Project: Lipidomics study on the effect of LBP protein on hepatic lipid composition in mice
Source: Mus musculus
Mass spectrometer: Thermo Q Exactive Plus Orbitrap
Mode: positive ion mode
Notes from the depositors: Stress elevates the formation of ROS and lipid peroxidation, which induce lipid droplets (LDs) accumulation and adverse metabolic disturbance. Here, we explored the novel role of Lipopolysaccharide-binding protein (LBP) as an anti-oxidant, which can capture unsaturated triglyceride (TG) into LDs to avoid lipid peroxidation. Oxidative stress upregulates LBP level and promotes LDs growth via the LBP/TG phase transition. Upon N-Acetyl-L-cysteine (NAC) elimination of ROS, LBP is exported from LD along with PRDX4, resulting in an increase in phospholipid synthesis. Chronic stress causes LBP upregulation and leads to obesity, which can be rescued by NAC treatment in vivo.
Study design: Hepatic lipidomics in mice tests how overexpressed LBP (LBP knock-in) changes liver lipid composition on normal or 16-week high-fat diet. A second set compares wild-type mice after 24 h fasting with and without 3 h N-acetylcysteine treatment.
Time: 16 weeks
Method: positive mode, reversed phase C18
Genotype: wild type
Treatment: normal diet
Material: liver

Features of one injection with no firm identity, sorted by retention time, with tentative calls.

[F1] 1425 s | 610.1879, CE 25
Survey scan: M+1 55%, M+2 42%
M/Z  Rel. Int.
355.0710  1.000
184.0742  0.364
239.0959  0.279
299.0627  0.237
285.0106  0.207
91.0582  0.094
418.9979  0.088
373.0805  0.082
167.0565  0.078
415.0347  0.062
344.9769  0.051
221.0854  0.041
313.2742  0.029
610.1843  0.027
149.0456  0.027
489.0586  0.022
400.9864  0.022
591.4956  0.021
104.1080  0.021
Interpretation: Reads as siloxane background ion. Confidence 0.95.

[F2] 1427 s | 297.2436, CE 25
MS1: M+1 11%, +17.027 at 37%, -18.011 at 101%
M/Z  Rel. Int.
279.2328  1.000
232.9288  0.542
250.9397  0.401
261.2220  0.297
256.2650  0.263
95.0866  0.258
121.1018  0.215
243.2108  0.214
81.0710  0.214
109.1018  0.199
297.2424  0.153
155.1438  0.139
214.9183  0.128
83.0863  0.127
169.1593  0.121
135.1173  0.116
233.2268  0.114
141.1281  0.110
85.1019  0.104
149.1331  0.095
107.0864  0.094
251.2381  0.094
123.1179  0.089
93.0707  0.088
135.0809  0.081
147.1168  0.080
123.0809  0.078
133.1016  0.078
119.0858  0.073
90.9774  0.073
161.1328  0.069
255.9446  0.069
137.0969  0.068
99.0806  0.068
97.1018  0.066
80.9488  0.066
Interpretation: Composition C18H33O3+; not identified further.

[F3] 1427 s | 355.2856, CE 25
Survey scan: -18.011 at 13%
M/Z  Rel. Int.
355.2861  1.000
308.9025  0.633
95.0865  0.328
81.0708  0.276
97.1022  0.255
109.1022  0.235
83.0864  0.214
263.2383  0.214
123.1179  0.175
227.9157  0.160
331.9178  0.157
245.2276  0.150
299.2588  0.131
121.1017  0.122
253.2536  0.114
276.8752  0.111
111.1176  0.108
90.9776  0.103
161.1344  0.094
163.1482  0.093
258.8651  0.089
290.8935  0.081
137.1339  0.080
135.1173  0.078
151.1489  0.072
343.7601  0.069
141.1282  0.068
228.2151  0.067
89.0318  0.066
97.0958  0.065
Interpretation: Composition C21H39O4+; not identified further. Confidence 0.99.
Peak formulas, by exact mass: 81.0708 C6H9+; 83.0864 C6H11+; 95.0865 C7H11+; 97.1022 C7H13+; 109.1022 C8H13+; 111.1176 C8H15+; 121.1017 C9H13+; 123.1179 C9H15+; 135.1173 C10H15+; 137.1339 C10H17+; 141.1282 C9H17O+; 151.1489 C11H19+; 161.1344 C12H17+; 245.2276 C18H29+; 263.2383 C18H31O+ (loss of C3H8O3); 355.2861 C21H39O4+ precursor

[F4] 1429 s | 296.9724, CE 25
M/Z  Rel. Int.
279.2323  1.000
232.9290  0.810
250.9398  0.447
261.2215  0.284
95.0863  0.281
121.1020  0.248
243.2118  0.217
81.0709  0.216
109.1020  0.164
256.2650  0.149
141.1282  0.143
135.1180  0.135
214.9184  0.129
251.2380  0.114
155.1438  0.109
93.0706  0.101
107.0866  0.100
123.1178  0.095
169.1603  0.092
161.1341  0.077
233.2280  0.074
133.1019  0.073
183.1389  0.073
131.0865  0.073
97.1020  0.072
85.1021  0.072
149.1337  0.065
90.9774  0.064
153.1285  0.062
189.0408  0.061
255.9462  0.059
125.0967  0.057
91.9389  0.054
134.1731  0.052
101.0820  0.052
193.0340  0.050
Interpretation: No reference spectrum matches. No confident formula. Small ions: 95.0863 C7H11+, 93.0706 C7H9+, 85.1021 C6H13+, 81.0709 C6H9+. The spectrum may be mixed.

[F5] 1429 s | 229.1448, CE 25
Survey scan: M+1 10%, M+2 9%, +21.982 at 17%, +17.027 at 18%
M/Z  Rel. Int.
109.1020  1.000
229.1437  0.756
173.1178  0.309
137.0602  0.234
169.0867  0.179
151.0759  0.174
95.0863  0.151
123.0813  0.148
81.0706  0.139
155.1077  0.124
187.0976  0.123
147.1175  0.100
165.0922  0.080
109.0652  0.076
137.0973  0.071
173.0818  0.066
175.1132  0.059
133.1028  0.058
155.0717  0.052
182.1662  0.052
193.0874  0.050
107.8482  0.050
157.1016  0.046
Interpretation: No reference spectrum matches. No confident formula. Mass differences fit C3H6 to 187.0976. Small ions: 155.1077 C9H15O2+, 155.0717 C8H11O3+, 137.0973 C9H13O+, 123.0813 C8H11O+, 109.1020 C8H13+, 95.0863 C7H11+, 81.0706 C6H9+.

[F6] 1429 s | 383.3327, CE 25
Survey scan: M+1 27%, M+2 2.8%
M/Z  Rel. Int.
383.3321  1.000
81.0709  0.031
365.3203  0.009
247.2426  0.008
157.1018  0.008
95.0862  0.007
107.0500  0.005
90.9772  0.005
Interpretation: [M+H]+ of C27H42O; best candidate, uncertain: 3,5-cholestadien-7-one, CC(C)CCCC(C)C1CCC2C3C(=O)C=C4C=CCCC4(C)C3CCC12C. Class: Steroids and steroid derivatives. Confidence 0.50.
Peak formulas, by exact mass: 81.0709 C6H9+; 95.0862 C7H11+; 107.0500 C7H7O+; 157.1018 C12H13+; 383.3321 C27H43O+ precursor
Ranked candidates: 3,5-cholestadien-7-one, CC(C)CCCC(C)C1CCC2C3C(=O)C=C4C=CCCC4(C)C3CCC12C as [M+H]+ 50%; CC(C)CCCC(C)C1CCC2C3=CC=C4CC(=O)CCC4(C)C3CCC21C as [M+H]+ 13%; 7-Oxocholesterol, CC(C)CCCC(C)C1CCC2C3C(=O)C=C4CC(O)CCC4(C)C3CCC12C as [M+H-H2O]+ 4%; CC(C)CCCC(C)C1CCC2C3C(C=O)=C4C=CCCC4(C)C3CCC12C as [M+H]+ 4%; other 29%

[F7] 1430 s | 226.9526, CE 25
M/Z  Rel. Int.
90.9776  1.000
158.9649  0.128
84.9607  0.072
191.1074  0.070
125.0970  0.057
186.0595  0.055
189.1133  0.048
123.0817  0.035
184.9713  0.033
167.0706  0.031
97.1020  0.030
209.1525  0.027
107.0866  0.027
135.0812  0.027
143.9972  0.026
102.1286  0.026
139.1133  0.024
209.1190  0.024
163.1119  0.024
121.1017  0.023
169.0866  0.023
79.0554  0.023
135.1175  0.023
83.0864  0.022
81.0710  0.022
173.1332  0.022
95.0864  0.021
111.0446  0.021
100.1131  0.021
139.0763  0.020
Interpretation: Probably not a sample metabolite as such: salt cluster ion, C3HO4F3Na3+. Confidence 0.97. The spectrum may be mixed.

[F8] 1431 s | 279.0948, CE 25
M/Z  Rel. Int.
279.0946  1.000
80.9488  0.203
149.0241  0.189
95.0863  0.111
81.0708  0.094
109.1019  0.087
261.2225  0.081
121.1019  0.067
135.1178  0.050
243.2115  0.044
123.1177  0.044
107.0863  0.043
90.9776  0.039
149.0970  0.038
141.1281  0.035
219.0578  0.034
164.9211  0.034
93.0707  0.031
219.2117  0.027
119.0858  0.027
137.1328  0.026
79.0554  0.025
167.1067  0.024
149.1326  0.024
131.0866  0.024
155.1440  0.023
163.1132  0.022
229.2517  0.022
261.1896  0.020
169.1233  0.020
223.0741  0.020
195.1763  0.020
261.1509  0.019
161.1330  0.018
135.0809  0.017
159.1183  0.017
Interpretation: Tentative composition C18H16OP+. This spectrum alone may not be enough to confirm it. The spectrum may be mixed.

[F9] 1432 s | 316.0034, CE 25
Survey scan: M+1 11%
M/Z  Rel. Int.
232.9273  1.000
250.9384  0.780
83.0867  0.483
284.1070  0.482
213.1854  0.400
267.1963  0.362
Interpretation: Reads as inorganic or metal-containing ion. This scan alone may not settle the call. Confidence 0.78.

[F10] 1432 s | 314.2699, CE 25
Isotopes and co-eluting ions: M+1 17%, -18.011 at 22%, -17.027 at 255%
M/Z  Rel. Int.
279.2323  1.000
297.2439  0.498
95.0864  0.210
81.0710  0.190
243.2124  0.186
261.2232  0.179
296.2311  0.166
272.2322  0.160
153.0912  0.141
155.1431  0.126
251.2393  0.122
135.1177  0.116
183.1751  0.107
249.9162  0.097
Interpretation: Composition C18H36NO3+; not identified further. Confidence 1.00.
Peak formulas, by exact mass: 81.0710 C6H9+; 95.0864 C7H11+; 135.1177 C10H15+; 183.1751 C12H23O+; 243.2124 C18H27+ (loss of H9NO3); 251.2393 C17H31O+ (loss of CH5NO2); 261.2232 C18H29O+ (loss of 2 H2O + NH3); 297.2439 C18H33O3+ (loss of NH3)

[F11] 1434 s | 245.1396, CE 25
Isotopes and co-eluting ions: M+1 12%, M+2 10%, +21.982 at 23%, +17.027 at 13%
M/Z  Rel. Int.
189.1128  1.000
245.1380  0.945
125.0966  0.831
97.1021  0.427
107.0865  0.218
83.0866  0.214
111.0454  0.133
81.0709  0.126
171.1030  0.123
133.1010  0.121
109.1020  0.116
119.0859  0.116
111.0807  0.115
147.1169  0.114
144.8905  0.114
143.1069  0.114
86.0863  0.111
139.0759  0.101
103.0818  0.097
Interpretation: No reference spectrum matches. No confident formula. Mass differences fit C6H10O5 to 83.0866. Small ions: 171.1030 C9H15O3+, 111.0454 C6H7O2+, 109.1020 C8H13+, 107.0865 C8H11+, 97.1021 C7H13+, 83.0866 C6H11+, 81.0709 C6H9+.

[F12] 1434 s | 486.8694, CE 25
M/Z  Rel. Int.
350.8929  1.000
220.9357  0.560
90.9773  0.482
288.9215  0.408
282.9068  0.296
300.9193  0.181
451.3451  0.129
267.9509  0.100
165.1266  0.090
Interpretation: Reads as inorganic or metal-containing ion. Confidence 0.80.

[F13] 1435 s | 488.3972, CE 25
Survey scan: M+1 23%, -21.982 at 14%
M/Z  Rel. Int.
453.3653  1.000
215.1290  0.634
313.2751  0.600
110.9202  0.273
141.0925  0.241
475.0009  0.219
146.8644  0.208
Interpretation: Composition C27H54NO6+; not identified further. This scan alone may not settle the call.

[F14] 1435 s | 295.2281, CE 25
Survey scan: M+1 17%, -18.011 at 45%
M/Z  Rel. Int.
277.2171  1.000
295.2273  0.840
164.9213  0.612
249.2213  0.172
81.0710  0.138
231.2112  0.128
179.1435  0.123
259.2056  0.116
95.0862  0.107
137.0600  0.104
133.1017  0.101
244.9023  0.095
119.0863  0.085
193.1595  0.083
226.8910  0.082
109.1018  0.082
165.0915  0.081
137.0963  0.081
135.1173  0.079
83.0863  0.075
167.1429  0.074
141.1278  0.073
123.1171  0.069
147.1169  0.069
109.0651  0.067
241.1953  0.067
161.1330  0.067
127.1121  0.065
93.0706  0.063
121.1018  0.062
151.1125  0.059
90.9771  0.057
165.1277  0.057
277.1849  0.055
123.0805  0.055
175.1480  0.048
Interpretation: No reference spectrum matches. No confident formula. Small ions: 133.1017 C10H13+, 121.1018 C9H13+, 119.0863 C9H11+, 109.1018 C8H13+, 95.0862 C7H11+, 93.0706 C7H9+, 83.0863 C6H11+, 81.0710 C6H9+.

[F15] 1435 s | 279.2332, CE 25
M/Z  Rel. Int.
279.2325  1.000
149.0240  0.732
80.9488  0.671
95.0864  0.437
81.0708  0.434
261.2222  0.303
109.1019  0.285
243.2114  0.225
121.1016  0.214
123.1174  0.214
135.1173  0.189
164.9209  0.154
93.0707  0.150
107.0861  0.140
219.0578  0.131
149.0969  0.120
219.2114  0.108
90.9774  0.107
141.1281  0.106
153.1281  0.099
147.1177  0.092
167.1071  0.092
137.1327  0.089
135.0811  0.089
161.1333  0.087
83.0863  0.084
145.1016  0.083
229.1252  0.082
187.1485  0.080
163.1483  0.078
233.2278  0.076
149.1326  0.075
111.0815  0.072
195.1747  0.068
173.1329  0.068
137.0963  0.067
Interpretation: Composition C18H31O2+; not identified further. Class: Fatty Acyls. Confidence 1.00. The spectrum may be mixed.
Peak formulas, by exact mass: 81.0708 C6H9+; 83.0863 C6H11+; 93.0707 C7H9+; 95.0864 C7H11+; 107.0861 C8H11+; 109.1019 C8H13+; 111.0815 C7H11O+; 121.1016 C9H13+; 123.1174 C9H15+; 135.0811 C9H11O+; 135.1173 C10H15+; 137.0963 C9H13O+; 137.1327 C10H17+; 141.1281 C9H17O+; 145.1016 C11H13+; 147.1177 C11H15+; 149.0969 C10H13O+; 153.1281 C10H17O+; 161.1333 C12H17+; 233.2278 C17H29+ (loss of CH2O2); 279.2325 C18H31O2+ precursor

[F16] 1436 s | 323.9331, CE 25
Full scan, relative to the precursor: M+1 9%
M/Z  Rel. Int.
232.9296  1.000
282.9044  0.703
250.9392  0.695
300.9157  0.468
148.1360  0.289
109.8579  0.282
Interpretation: Reads as inorganic or metal-containing ion. Confidence 0.80.
